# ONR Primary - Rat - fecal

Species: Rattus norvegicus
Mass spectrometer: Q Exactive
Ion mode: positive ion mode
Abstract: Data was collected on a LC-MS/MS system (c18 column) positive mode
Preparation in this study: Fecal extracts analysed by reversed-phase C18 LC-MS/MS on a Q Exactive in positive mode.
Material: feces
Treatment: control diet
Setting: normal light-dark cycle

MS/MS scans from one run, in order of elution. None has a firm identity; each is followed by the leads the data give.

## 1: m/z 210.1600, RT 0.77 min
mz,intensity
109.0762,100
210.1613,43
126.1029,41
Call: Likely formula C11H19N3O ([M+H]+, ion C11H20N3O+). Confidence 0.82.
Peak formulas, by exact mass: 109.0762 C6H9N2+; 126.1029 C6H12N3+; 210.1613 precursor
Possible structures for C11H19N3O [M+H]+ (probability): N-[3-(1H-imidazol-2-yl)propyl]pentanamide, CCCCC(=O)NCCCc1ncc[nH]1 8%; N-[3-(1H-imidazol-2-yl)propyl]-3-methylbutanamide, CC(C)CC(=O)NCCCc1ncc[nH]1 4%; other 88%

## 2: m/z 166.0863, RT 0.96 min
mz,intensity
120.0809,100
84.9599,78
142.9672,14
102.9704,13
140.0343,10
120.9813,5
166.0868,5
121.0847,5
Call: [M+H]+ of C9H11NO2; a weak lead is Phenylalanine, NC(Cc1ccccc1)C(=O)O or something close to it. Some main peaks are unassigned, so the spectrum may be mixed.

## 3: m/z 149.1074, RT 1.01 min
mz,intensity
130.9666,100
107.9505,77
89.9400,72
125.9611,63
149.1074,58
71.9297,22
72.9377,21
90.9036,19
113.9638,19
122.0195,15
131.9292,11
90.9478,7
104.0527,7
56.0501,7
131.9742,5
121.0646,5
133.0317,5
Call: Ion formula probably C9H13N2+. Possibly formed in the source. Some main peaks are unassigned, so the spectrum may be mixed.

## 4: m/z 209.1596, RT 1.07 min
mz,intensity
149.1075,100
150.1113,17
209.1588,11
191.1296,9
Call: Likely formula C10H17N5 ([M+H]+, ion C10H18N5+). The selected precursor is its M+1 isotope peak. Confidence 0.72.

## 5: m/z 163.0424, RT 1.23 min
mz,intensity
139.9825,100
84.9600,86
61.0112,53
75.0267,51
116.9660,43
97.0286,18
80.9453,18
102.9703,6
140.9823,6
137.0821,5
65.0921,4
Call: Ion formula probably C6H11O3S+. Some main peaks are unassigned, so the spectrum may be mixed.

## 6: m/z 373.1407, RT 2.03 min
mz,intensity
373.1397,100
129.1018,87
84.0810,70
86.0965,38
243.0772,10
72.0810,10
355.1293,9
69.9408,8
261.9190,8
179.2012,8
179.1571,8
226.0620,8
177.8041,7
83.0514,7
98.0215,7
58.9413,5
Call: Low-mass fragments fit 86.0965 C5H12N+, 84.0810 C5H10N+, 72.0810 C4H10N+. Ranked ion formulas (unconfirmed): C14H26N2NaO6S+ (score 0.14, explains 67%). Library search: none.

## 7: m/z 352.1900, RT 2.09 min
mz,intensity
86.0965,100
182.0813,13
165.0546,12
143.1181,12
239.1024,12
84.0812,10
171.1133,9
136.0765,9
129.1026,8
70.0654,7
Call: Low-mass fragments fit 171.1133 C8H15N2O2+, 143.1181 C7H15N2O+, 129.1026 C6H13N2O+, 86.0965 C5H12N+, 84.0812 C5H10N+, 70.0654 C4H8N+. Ranked ion formulas (unconfirmed): C14H30N3O5S+ (score 0.17, explains 83%). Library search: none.

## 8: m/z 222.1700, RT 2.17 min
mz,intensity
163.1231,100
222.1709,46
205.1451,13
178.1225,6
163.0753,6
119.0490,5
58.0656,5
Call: Likely formula C11H19N5 ([M+H]+, ion C11H20N5+). Confidence 0.76.
Peak formulas, by exact mass: 58.0656 C3H8N+; 163.1231 C10H15N2+; 205.1451 C11H17N4+; 222.1709 precursor

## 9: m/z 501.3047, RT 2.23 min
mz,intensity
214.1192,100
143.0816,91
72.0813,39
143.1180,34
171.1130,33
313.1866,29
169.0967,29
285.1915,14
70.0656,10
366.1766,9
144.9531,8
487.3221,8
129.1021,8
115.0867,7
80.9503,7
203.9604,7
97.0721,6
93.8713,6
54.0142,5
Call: Ion formula probably C22H41N6O7+. This scan alone may not settle the call. Confidence 0.70.
Peak formulas, by exact mass: 70.0656 C4H8N+; 72.0813 C4H10N+; 115.0867 C5H11N2O+; 129.1021 C6H13N2O+; 143.0816 C6H11N2O2+; 143.1180 C7H15N2O+; 169.0967 C8H13N2O2+; 171.1130 C8H15N2O2+; 214.1192 C9H16N3O3+; 285.1915 C13H25N4O3+; 313.1866 C14H25N4O4+

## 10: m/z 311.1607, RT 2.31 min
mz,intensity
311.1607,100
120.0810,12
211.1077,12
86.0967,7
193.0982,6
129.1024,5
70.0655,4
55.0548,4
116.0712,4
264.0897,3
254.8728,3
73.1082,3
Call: Likely formula C15H22N2O5 ([M+H]+, ion C15H23N2O5+). This scan alone may not settle the call. Confidence 0.75.
Peak formulas, by exact mass: 55.0548 C4H7+; 70.0655 C4H8N+; 86.0967 C5H12N+; 116.0712 C5H10NO2+; 120.0810 C8H10N+; 129.1024 C6H13N2O+; 193.0982 C10H13N2O2+; 211.1077 C10H15N2O3+; 311.1607 precursor

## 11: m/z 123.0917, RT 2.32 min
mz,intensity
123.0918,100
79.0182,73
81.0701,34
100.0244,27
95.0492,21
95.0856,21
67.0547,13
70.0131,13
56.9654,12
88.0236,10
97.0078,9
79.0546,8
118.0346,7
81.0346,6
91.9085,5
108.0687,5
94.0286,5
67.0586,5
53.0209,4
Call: Ion formula probably C7H11N2+. This scan alone may not settle the call.

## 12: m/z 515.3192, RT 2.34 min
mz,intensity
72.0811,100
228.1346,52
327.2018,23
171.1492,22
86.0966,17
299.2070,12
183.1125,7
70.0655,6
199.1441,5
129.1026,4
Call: Likely formula C23H42N6O7 ([M+H]+, ion C23H43N6O7+). Class: Carboxylic acids and derivatives. Confidence 0.81.
Peak formulas, by exact mass: 70.0655 C4H8N+; 72.0811 C4H10N+; 86.0966 C5H12N+; 129.1026 C6H13N2O+; 171.1492 C9H19N2O+; 183.1125 C9H15N2O2+; 199.1441 C10H19N2O2+; 228.1346 C10H18N3O3+; 299.2070 C14H27N4O3+; 327.2018 C15H27N4O4+
Possible structures for C23H42N6O7 [M+H]+ (probability): CC(NC(=O)C(NC(=O)C(C)NC(=O)CNC(=O)C(NC(=O)C(N)C(C)C)C(C)C)C(C)C)C(=O)O (in silico) 13%; other 87%

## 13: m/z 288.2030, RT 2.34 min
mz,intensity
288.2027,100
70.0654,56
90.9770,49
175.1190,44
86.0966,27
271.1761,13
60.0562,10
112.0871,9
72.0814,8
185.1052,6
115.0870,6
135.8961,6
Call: [M+H]+ of C12H25N5O3; a weak lead is CCC(C)C(NC(=O)C(N)CCCN=C(N)N)C(=O)O or something close to it. Class: Carboxylic acids and derivatives. Confidence 0.66.
Peak formulas, by exact mass: 70.0654 C4H8N+; 72.0814 C4H10N+; 86.0966 C5H12N+; 112.0871 C5H10N3+; 115.0870 C5H11N2O+; 175.1190 C6H15N4O2+; 271.1761 C12H23N4O3+; 288.2027 precursor
Possible structures for C12H25N5O3 [M+H]+ (probability): Arginylleucine, CC(C)CC(NC(=O)C(N)CCCNC(=N)N)C(=O)O 23%; CCC(C)C(NC(=O)C(N)CCCN=C(N)N)C(=O)O 3%; other 74%

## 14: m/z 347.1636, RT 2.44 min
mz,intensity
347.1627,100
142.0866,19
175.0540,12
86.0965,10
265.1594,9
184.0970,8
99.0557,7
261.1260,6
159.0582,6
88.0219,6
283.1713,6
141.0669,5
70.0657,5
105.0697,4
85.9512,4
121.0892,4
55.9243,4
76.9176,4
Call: Low-mass fragments fit 142.0866 C7H12NO2+, 105.0697 C8H9+, 99.0557 C4H7N2O+, 86.0965 C5H12N+, 70.0657 C4H8N+. Ranked ion formulas (unconfirmed): C15H27N2O5S+ (score 0.23, explains 69%). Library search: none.

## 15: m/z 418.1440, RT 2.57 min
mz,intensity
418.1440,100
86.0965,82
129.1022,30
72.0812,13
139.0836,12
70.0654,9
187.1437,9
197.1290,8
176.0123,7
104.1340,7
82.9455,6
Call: Low-mass fragments fit 129.1022 C6H13N2O+, 86.0965 C5H12N+, 72.0812 C4H10N+, 70.0654 C4H8N+. No confident formula. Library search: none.
